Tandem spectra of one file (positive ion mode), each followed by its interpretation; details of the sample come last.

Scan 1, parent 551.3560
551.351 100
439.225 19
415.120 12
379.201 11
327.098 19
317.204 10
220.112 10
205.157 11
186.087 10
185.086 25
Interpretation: Tentative composition C29H52NaO8+. A better scan would help confirm this. Retention time: 487 s.

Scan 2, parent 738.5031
696.460 16 C36H68NNaO8P+ loss of C3H6
601.523 100
599.506 26
598.493 29
597.482 41 C37H66NaO4+
576.516 17
575.505 35
184.076 47 C12H10NO+
164.008 68 C2H8NNaO4P+
120.963 29
Interpretation: Tentative composition C39H74NNaO8P+. Likely class: Glycerophospholipids. Retention time: 489 s.

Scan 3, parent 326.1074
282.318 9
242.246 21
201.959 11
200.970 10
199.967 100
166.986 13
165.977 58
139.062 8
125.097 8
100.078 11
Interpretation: Small ions: 125.097 C8H13O+. Formula: undetermined. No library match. Retention time: 491 s.

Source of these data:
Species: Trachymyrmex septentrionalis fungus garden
Mass spectrometer: maXis
This injection: latitude and longitude as deposited: 34.58 N, 78.45 W; extract: dichloromethane-methanol 2:1; material: fungus garden; method: reverse phase C18, ESI positive, maXis Q-TOF
Project: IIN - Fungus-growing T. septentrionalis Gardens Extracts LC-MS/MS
Tags: Trachymyrmex septentrionalis, Fungus-growing ants
